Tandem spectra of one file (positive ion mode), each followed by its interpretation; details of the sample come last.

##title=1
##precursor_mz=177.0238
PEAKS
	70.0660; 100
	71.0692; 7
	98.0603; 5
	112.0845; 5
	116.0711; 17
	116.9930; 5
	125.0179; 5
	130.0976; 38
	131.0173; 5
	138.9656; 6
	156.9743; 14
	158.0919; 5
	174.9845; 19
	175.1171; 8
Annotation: Not annotated. It comes off at 0.2 min.

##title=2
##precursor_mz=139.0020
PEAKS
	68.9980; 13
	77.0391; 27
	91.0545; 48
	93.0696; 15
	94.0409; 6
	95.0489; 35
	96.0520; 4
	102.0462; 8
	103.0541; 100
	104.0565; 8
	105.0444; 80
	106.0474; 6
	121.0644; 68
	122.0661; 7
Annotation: Best ion formula, uncertain: C6H3O4+. Possibly formed in the source. Some main peaks are unassigned, so the spectrum may be mixed. It comes off at 0.3 min.

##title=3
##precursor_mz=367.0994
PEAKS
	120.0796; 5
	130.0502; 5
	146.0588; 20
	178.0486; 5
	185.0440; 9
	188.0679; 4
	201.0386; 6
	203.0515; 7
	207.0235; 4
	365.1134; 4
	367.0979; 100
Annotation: Candidate ion formulas, none certain: C12H19N2O11+ (score 0.10, explains 92%). It comes off at 0.6 min.

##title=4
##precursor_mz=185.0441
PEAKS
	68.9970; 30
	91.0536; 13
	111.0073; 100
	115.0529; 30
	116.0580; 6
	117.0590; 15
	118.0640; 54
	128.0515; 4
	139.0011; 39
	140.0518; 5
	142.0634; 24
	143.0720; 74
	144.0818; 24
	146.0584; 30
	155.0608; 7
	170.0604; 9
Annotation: Ion formula C8H9O5+; adduct and structure open. A better scan would help confirm this. Some main peaks are unassigned, so the spectrum may be mixed. It comes off at 0.8 min.

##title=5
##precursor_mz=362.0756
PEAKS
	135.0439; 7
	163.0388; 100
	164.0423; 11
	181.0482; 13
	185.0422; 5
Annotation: Candidate ion formulas, none certain: C19H12N3O5+ (score 0.17, explains 96%). It comes off at 1.1 min.

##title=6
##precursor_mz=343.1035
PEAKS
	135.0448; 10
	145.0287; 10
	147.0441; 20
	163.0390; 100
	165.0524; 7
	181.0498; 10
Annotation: [M+H]+ of C15H18O9; probably Caffeic acid hexoside, O=C(C=Cc1ccc(O)c(O)c1)OC1OC(CO)C(O)C(O)C1O or a near isomer. It comes off at 1.8 min.
Candidates for C15H18O9 [M+H]+, with the chance of each: 0.38 Caffeic acid hexoside, O=C(C=Cc1ccc(O)c(O)c1)OC1OC(CO)C(O)C(O)C1O; 0.04 Caffeic acid 3-glucoside, O=C(O)C=Cc1ccc(O)c(OC2OC(CO)C(O)C(O)C2O)c1; 0.58 not listed
Peaks: 135.0448: C8H7O2+; 145.0287: C9H5O2+; 147.0441: C9H7O2+; 163.0390: C9H7O3+; 181.0498: C9H9O4+

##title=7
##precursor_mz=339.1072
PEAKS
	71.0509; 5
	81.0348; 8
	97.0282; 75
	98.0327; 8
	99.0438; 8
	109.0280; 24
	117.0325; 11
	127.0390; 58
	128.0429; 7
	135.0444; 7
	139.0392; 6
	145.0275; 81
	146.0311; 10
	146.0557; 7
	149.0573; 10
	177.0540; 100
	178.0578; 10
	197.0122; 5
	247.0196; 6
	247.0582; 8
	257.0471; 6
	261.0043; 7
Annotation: Ion C16H19O8+, likely [M+H]+ of C16H18O8; structure open. It comes off at 2.8 min.
Peaks: 97.0282: C5H5O2+; 99.0438: C5H7O2+; 109.0280: C6H5O2+; 117.0325: C8H5O+; 127.0390: C6H7O3+; 135.0444: C8H7O2+; 139.0392: C7H7O3+; 145.0275: C9H5O2+; 177.0540: C10H9O3+; 247.0582: C13H11O5+ (C3H8O3 lost)

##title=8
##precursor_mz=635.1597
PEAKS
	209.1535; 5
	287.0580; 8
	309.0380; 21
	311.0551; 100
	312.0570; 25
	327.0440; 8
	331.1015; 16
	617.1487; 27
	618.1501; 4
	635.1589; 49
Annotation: Best ion formula, uncertain: C27H32NaO16+. It comes off at 3.2 min.
Peaks: 209.1535: C13H21O2+; 287.0580: C8H15O11+; 617.1487: C27H30NaO15+ (H2O lost); 635.1589: precursor

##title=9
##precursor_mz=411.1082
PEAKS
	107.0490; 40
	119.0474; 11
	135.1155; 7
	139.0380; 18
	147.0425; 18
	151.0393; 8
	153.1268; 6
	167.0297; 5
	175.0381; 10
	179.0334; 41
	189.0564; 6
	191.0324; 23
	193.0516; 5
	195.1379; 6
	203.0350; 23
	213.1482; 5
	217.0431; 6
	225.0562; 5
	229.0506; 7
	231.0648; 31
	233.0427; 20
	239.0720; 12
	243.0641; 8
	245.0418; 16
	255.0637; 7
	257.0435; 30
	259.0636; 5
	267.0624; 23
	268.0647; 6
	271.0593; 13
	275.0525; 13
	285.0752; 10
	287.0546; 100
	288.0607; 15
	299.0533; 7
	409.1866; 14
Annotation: Ion C22H19O8+, likely [M+H]+ of C22H18O8; structure open. It comes off at 3.2 min.
Peaks: 107.0490: C7H7O+; 119.0474: C8H7O+; 139.0380: C7H7O3+; 147.0425: C9H7O2+; 151.0393: C8H7O3+; 175.0381: C10H7O3+; 179.0334: C9H7O4+; 191.0324: C10H7O4+; 203.0350: C11H7O4+; 229.0506: C13H9O4+; 231.0648: C13H11O4+; 233.0427: C12H9O5+; 243.0641: C14H11O4+; 245.0418: C13H9O5+; 255.0637: C15H11O4+; 257.0435: C14H9O5+; 267.0624: C16H11O4+; 271.0593: C15H11O5+; 275.0525: C14H11O6+; 285.0752: C16H13O5+; 287.0546: C15H11O6+; 299.0533: C16H11O6+

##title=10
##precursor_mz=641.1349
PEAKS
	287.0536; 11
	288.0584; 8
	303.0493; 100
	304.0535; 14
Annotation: Tentatively Quercetin 3-glucuronide-7-glucoside, O=C(O)C1OC(Oc2c(-c3ccc(O)c(O)c3)oc3cc(OC4OC(CO)C(O)C(O)C4O)cc(O)c3c2=O)C(O)C(O)C1O or a related isomer (C27H28O18, [M+H]+). It comes off at 3.5 min.
Peaks: 287.0536: C15H11O6+; 303.0493: C15H11O7+

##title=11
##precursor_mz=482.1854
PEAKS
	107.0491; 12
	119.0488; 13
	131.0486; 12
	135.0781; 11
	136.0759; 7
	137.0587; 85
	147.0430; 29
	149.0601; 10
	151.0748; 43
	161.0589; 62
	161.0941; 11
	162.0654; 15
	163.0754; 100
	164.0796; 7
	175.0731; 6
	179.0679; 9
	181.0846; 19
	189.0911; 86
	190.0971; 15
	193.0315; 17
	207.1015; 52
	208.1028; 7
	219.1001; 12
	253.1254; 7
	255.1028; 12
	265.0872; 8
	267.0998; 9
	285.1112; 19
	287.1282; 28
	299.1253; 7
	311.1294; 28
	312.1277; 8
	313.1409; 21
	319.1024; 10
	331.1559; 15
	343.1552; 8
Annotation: Best ion formula, uncertain: C23H32NO8S+. It comes off at 3.5 min.
Peaks: 107.0491: C7H7O+; 119.0488: C8H7O+; 131.0486: C9H7O+; 136.0759: C8H10NO+; 137.0587: C8H9O2+; 147.0430: C9H7O2+; 149.0601: C9H9O2+; 151.0748: C9H11O2+; 161.0589: C10H9O2+; 163.0754: C10H11O2+; 181.0846: C10H13O3+; 189.0911: C12H13O2+; 193.0315: C10H9O2S+; 207.1015: C12H15O3+; 219.1001: C13H15O3+; 267.0998: C17H15O3+; 285.1112: C17H17O4+; 299.1253: C18H19O4+; 312.1277: C15H22NO4S+; 313.1409: C19H21O4+

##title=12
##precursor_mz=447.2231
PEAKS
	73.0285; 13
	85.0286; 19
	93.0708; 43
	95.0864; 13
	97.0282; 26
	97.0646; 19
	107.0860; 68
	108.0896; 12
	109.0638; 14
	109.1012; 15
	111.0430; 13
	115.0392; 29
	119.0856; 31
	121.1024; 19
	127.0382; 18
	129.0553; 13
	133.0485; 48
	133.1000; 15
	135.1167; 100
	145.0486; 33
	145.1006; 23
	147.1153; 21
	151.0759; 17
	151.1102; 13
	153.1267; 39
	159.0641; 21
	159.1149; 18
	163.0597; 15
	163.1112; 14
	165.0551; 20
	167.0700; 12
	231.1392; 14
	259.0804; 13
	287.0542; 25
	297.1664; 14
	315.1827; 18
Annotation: Ion C21H35O10+, likely [M+H]+ of C21H34O10; structure open. It comes off at 3.6 min.
Peaks: 73.0285: C3H5O2+; 85.0286: C4H5O2+; 93.0708: C7H9+; 95.0864: C7H11+; 97.0282: C5H5O2+; 97.0646: C6H9O+; 107.0860: C8H11+; 109.0638: C7H9O+; 109.1012: C8H13+; 111.0430: C6H7O2+; 115.0392: C5H7O3+; 119.0856: C9H11+; 127.0382: C6H7O3+; 129.0553: C6H9O3+; 133.0485: C5H9O4+; 133.1000: C10H13+; 135.1167: C10H15+; 145.0486: C6H9O4+; 145.1006: C11H13+; 147.1153: C11H15+; 151.0759: C9H11O2+; 151.1102: C10H15O+; 153.1267: C10H17O+; 159.0641: C7H11O4+; 163.0597: C6H11O5+; 163.1112: C11H15O+; 165.0551: C9H9O3+; 167.0700: C9H11O3+; 231.1392: C15H19O2+; 259.0804: C11H15O7+; 297.1664: C16H25O5+

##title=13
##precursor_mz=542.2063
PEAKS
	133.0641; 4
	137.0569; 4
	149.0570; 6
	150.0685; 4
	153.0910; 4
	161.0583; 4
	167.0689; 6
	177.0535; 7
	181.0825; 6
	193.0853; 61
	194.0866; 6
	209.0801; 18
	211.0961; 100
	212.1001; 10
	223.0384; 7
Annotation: Best ion formula, uncertain: C25H36NO10S+. It comes off at 3.7 min.
Peaks: 133.0641: C9H9O+; 153.0910: C9H13O2+; 161.0583: C10H9O2+; 167.0689: C9H11O3+; 177.0535: C10H9O3+; 193.0853: C11H13O3+; 209.0801: C11H13O4+; 211.0961: C11H15O4+

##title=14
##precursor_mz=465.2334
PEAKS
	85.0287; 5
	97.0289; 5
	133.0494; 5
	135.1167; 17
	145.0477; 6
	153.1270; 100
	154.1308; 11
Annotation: Ion C21H37O11+, likely [M+H]+ of C21H36O11; structure open. It comes off at 3.9 min.
Peaks: 85.0287: C4H5O2+; 97.0289: C5H5O2+; 133.0494: C5H9O4+; 135.1167: C10H15+; 153.1270: C10H17O+

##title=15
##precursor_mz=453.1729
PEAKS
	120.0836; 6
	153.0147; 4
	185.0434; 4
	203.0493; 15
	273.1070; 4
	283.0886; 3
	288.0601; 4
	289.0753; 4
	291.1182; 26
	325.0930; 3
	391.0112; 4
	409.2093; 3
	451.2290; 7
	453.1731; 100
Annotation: Best ion formula, uncertain: C20H30NaO10+. It comes off at 4.1 min.
Peaks: 153.0147: C5H6NaO4+; 185.0434: C8H9O5+; 273.1070: C14H18NaO4+; 291.1182: C14H20NaO5+; 325.0930: C15H17O8+; 453.1731: precursor

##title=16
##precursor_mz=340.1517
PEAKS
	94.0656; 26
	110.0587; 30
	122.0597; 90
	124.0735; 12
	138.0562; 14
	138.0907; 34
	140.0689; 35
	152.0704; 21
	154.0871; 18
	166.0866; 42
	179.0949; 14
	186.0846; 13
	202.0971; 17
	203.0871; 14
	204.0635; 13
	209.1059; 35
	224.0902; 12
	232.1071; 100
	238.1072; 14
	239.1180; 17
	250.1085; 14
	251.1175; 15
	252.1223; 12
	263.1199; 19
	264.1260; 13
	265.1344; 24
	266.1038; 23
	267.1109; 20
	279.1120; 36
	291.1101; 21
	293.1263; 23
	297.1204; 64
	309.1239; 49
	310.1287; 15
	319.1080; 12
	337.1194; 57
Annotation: Ion C20H22NO4+, likely [M+H]+ of C20H21NO4; structure open. A better scan would help confirm this. It comes off at 4.3 min.
Candidates for C20H21NO4 [M+H]+, with the chance of each: 0.21 Canadine, COc1ccc2c(c1OC)CN1CCc3cc4c(cc3C1C2)OCO4; 0.79 not listed
Peaks: 94.0656: C6H8N+; 110.0587: C6H8NO+; 122.0597: C7H8NO+; 138.0907: C8H12NO+; 140.0689: C7H10NO2+; 152.0704: C8H10NO2+; 154.0871: C8H12NO2+; 166.0866: C9H12NO2+; 204.0635: C11H10NO3+; 224.0902: C11H14NO4+; 238.1072: C12H16NO4+; 250.1085: C13H16NO4+ (C7H6 lost); 252.1223: C13H18NO4+ (C7H4 lost)

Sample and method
Source given for the study: food metagenome
Acquired on: maXis
This injection: food category: food_source_plant; setting: solid material, frozen; method: C18 reverse phase UHPLC, ESI positive, Bruker maXis impact HD; material: Raspberries_red_raw; extract: ethanol-water (19:1)
Project: GFOP - Food - Beverage - Data set 1
